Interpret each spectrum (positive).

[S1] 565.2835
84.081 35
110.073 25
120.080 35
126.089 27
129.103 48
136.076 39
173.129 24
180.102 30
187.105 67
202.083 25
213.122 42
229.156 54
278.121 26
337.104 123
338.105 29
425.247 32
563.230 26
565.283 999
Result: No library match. No confident formula. Small ions: 136.076 C8H10NO+. Often a marker: 136.076 (tyrosine immonium); isomers are possible. tR 195 s.

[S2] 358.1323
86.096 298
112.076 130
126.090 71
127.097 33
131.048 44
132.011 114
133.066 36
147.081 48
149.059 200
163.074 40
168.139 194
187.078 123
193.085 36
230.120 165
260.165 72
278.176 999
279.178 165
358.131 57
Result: C16H24NO6S+; most likely C16H23NO6S as [M+H]+. No structure assigned. tR 243 s.
Peak formulas, by exact mass: 358.131 C16H24NO6S+ precursor | 230.120 C11H20NO2S+ (C5H4O4 lost) | 187.078 C9H15O2S+ (C7H9NO4 lost) | 168.139 C10H18NO+ (C6H6O5S lost) | 149.059 C9H9O2+ | 147.081 C10H11O+ | 132.011 C4H6NO2S+ | 131.048 C9H7O+ | 112.076 C6H10NO+ | 86.096 C5H12N+
Candidates for C16H23NO6S [M+H]+, with the chance of each: Desmethyltetrahydropiperine sulfate, O=C(CCCCc1ccc(O)c(OS(=O)(=O)O)c1)N1CCCCC1 (0.42) | O=C(CCCCc1ccc(OS(=O)(=O)O)c(O)c1)N1CCCCC1 (in silico) (0.07) | none of these (0.51)

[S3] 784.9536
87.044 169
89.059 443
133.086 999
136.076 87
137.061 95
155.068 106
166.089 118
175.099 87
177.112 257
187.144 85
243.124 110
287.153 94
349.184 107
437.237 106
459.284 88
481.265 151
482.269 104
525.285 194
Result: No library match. No confident formula. Small ions: 136.076 C8H10NO+, 133.086 C6H13O3+, 89.059 C4H9O2+, 87.044 C4H7O2+. Often a marker: 133.086 (polyethylene glycol unit), 89.059 (polyethylene glycol unit); isomers are possible. tR 247 s.

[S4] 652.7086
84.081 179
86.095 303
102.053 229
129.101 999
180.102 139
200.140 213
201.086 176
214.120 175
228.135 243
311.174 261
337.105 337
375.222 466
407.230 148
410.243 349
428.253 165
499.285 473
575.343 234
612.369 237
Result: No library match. No confident formula. Small ions: 84.081 C5H10N+. Often a marker: 84.081 (lysine or pipecolate immonium); isomers are possible. tR 278 s.

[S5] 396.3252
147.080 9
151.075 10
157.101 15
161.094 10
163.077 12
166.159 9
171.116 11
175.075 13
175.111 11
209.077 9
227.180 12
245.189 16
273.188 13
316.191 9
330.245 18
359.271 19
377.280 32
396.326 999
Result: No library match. No confident formula. Small ions: 171.116 C13H15+, 166.159 C11H20N+, 157.101 C12H13+. tR 284 s.

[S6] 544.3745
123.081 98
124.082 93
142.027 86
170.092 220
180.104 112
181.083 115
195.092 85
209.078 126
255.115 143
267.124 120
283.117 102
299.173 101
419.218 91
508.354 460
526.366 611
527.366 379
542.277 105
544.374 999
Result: C31H50N3O5+; most likely C31H49N3O5 as [M+H]+. No structure assigned. tR 287 s.

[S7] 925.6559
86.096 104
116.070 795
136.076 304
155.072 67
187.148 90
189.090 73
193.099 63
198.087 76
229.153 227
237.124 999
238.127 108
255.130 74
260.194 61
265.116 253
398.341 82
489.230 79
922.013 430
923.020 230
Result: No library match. No confident formula. Small ions: 116.070 C5H10NO2+, 86.096 C5H12N+. tR 288 s.

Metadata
Species: Homo sapiens
MS platform: maXis
Preparation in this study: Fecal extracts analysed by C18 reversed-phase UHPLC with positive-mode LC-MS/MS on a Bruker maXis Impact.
Study design: Human fecal samples were collected at baseline and after ketone supplementation added to a ketogenic diet. The untargeted metabolomics design compares the same participants before and after supplementation.
Method: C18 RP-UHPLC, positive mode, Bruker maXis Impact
Material: feces
Time: baseline
Treatment: baseline before ketone supplementation
Title: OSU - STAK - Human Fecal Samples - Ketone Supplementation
Tags: fecal, ketone, human
